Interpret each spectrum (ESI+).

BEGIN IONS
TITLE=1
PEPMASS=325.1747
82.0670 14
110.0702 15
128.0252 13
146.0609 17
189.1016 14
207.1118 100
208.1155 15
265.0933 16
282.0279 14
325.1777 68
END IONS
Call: No formula scored well. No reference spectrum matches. It comes off at 122 s.

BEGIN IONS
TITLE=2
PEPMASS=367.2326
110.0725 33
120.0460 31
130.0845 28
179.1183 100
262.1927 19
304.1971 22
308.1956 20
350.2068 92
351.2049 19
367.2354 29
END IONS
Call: Tentative composition C18H31N4O4+. A better scan would help confirm this. It comes off at 151 s.
Peak formulas, by exact mass: 367.2354 C18H31N4O4+ precursor; 350.2068 C18H28N3O4+ loss of NH3; 308.1956 C16H26N3O3+ loss of C2H5NO; 179.1183 C10H15N2O+ loss of C8H16N2O3

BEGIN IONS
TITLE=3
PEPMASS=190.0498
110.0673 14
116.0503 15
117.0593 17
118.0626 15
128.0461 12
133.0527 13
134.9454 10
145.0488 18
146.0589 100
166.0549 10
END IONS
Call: C10H8NO3+; most likely C10H7NO3 as [M+H]+. No structure assigned. It comes off at 124 s.
Structure candidates for C10H7NO3 [M+H]+, most likely first: O=C(O)c1ccc(O)c2ncccc12 (0.28); 8-hydroxyquinoline-4-carboxylic acid, O=C(O)c1ccnc2c(O)cccc12 (0.07); not listed (0.65)
Peak formulas, by exact mass: 146.0589 C9H8NO+ loss of CO2; 133.0527 C8H7NO+•; 116.0503 C8H6N+ loss of C2H2O3

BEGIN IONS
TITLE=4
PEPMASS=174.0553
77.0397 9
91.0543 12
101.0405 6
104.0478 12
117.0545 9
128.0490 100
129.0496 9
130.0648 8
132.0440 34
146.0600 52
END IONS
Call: C10H8NO2+; most likely C10H7NO2 as [M+H]+. No structure assigned. A better scan would help confirm this. It comes off at 152 s.
Structure candidates, most likely first: (2-oxo-2,3-dihydro-1H-indol-3-yl)acetic acid, O=C(O)CC1C(O)=Nc2ccccc21 as [M+H-H2O]+ (0.06); 1-Nitroso-2-naphthol, O=Nc1c(O)ccc2ccccc12 as [M+H]+ (0.04); 4-quinolinecarboxylic acid, O=C(O)c1ccnc2ccccc12 as [M+H]+ (0.03); not listed (0.87)
Peak formulas, by exact mass: 146.0600 C9H8NO+ loss of CO; 132.0440 C8H6NO+ loss of C2H2O; 130.0648 C9H8N+ loss of CO2; 128.0490 C9H6N+ loss of CH2O2; 91.0543 C7H7+ loss of C3HNO2

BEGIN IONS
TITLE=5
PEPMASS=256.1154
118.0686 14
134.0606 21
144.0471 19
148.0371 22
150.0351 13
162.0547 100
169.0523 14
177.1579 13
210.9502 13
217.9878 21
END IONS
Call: No formula scored well. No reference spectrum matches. It comes off at 103 s.

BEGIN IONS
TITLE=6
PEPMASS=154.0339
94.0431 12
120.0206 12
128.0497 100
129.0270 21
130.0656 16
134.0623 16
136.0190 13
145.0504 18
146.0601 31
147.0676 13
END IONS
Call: No formula scored well. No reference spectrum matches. It comes off at 149 s.

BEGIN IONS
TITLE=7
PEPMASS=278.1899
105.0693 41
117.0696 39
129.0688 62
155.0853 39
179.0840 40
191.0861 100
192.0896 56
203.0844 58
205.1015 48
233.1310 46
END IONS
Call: The ion is C20H24N+. Some main peaks are unassigned, so the spectrum may be mixed. It comes off at 117 s.

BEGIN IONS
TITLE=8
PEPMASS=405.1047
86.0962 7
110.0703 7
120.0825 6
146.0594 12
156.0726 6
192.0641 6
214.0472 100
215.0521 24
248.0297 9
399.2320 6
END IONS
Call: [2M+Na]+ of C10H9NO3, probably (2-oxo-2,3-dihydro-1H-indol-3-yl)acetic acid, O=C(O)CC1C(O)=Nc2ccccc21. Likely class: Indoles and derivatives. This ion alone may not settle the call. It comes off at 149 s.
Peak formulas, by exact mass: 214.0472 C10H9NNaO3+ loss of C10H9NO3; 146.0594 C9H8NO+ (*CC1C(O)=Nc2ccccc21)

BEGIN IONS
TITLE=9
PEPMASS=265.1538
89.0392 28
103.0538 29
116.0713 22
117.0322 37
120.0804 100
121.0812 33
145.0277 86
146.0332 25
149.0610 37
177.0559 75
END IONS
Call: C14H21N2O3+; most likely C14H20N2O3 as [M+H]+. No structure assigned. It comes off at 120 s.

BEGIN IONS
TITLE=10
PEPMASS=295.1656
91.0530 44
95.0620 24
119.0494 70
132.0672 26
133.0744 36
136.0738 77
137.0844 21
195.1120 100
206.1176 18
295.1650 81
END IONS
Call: C15H23N2O4+; most likely C15H22N2O4 as [M+H]+. No structure assigned. It comes off at 125 s.

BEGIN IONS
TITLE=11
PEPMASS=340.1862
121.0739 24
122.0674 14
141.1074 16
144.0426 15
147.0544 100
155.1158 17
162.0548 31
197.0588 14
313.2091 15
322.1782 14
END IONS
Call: Tentative composition C16H26N3O5+. This ion alone may not settle the call. It comes off at 105 s.
Peak formulas, by exact mass: 197.0588 C13H9O2+ loss of C3H17N3O3; 162.0548 C9H8NO2+ loss of C7H18N2O3; 147.0544 C8H7N2O+ loss of C8H19NO4

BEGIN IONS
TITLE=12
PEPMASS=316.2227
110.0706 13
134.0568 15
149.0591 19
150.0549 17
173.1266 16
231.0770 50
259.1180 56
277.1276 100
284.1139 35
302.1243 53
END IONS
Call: Fragments with one fitting formula: 110.0706 C5H8N3+. No formula scored well. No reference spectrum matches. It comes off at 119 s.

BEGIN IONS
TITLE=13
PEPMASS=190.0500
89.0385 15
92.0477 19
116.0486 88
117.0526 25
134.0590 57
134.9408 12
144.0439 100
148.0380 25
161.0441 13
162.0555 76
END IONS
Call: The ion is C10H8NO3+. A better scan would help confirm this. It comes off at 92 s.
Peak formulas, by exact mass: 162.0555 C9H8NO2+ loss of CO; 144.0439 C9H6NO+ loss of CH2O2; 134.0590 C8H8NO+ loss of C2O2; 116.0486 C8H6N+ loss of C2H2O3; 89.0385 C7H5+ loss of C3H3NO3

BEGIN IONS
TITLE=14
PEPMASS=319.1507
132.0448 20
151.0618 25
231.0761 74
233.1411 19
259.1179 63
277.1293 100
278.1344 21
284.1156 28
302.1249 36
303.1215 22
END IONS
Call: Tentative composition C14H19N6O3+. It comes off at 120 s.
Peak formulas, by exact mass: 302.1249 C14H16N5O3+ loss of NH3; 277.1293 C13H17N4O3+ loss of CH2N2; 259.1179 C13H15N4O2+ loss of CH4N2O; 231.0761 C12H11N2O3+ loss of C2H8N4; 151.0618 C6H7N4O+ loss of C8H12N2O2; 132.0448 C8H6NO+ loss of C6H13N5O2

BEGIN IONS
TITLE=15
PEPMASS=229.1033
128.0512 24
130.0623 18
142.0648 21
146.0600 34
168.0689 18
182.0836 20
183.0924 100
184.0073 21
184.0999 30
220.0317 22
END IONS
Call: No formula scored well. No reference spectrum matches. It comes off at 151 s.

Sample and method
Organism: Mus musculus
MS platform: maXis
This injection: material: feces; treatment: drinking water only (control); time: day after treatment: d12; treatment stage: Post-treatment; method: C18 reverse phase, positive ESI LC-MS/MS
Repository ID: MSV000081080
